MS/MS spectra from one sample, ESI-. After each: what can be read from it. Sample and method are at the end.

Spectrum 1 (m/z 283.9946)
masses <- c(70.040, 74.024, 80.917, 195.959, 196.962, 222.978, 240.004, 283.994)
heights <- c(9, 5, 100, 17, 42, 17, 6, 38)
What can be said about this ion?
Likely inorganic or metal-containing ion.

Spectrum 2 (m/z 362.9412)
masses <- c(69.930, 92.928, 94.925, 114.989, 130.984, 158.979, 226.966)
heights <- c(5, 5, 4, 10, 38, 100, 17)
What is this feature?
Likely inorganic or metal-containing ion.

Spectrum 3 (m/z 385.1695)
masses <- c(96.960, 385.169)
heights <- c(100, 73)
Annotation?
Ranked ion formulas (unconfirmed): C19H29O6S- 0.57. Top candidate: [M-H]- of C19H30O6S. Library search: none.

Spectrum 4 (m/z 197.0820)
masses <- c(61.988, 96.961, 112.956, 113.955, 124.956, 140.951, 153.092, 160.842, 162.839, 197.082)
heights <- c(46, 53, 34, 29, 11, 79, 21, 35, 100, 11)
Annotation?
The ion is C10H13O4-. Much of the strong signal is not assigned to this ion.

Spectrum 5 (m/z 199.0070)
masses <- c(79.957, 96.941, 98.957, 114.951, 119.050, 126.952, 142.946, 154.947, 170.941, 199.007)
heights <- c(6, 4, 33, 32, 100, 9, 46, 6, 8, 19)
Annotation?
Ion C8H7O4S-, likely [M-H]- of C8H8O4S; structure open.

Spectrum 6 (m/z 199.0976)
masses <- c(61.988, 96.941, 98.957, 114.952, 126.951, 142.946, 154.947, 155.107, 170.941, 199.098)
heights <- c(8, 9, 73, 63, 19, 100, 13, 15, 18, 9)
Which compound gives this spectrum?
Tentative composition C10H15O4-. Much of the strong signal is not assigned to this ion.

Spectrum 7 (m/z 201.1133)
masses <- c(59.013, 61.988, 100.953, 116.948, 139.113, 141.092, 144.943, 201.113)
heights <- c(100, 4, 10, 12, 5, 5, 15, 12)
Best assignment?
Ranked ion formulas (unconfirmed): C10H17O4- 0.78. Assuming C10H17O4-: peaks explained: 141.092 C8H13O2-, 139.113 C9H15O-, 59.013 C2H3O2-. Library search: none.

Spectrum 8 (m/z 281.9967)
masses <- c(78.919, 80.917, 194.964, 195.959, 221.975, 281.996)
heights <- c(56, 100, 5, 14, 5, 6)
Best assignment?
Likely inorganic or metal-containing ion.

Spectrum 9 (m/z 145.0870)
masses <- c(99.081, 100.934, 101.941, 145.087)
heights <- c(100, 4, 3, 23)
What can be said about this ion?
Mass differences fit CH2O2 to 99.081. Ranked ion formulas (unconfirmed): C7H13O3- 0.79. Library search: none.

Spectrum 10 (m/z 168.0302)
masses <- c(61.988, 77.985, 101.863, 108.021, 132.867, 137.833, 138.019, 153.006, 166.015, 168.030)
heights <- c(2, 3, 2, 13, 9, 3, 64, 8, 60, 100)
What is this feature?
[M-H]- of C7H7NO4; best candidate, uncertain: 2-(hydroxymethyl)-4-nitrophenol, O=[N+]([O-])c1ccc(O)c(CO)c1.
Structure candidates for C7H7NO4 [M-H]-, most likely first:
  2-(hydroxymethyl)-4-nitrophenol, O=[N+]([O-])c1ccc(O)c(CO)c1: 0.53
  other: 0.47
Assigned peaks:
  108.021 C6H4O2-•
  138.019 C6H4NO3- loss of CH2O
  168.030 precursor

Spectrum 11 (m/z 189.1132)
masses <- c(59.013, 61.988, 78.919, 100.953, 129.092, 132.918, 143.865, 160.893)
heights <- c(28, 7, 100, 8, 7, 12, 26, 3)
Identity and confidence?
Tentative composition C9H17O4-.

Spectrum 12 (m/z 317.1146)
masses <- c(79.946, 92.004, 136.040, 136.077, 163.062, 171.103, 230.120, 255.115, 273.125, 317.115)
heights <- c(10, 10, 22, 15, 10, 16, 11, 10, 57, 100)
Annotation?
Mass differences fit CO2 to 273.125. Ranked ion formulas (unconfirmed): C16H17N2O5- 0.51. Top candidate: [M-H]- of C16H18N2O5. Assuming C16H17N2O5-: main product ions: 273.125 C15H17N2O3-, 163.062 C6H11O5-, 136.077 C8H10NO-, 136.040 C7H6NO2-. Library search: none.

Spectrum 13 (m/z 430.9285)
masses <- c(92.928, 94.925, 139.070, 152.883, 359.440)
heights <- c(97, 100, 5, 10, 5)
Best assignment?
Likely inorganic or metal-containing ion.

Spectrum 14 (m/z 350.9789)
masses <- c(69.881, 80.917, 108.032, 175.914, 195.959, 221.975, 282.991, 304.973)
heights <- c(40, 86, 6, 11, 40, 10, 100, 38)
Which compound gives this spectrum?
Likely inorganic or metal-containing ion.

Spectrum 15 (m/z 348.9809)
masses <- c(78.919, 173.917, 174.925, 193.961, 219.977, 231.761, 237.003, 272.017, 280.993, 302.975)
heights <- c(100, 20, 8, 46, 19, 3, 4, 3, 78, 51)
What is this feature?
Likely inorganic or metal-containing ion.
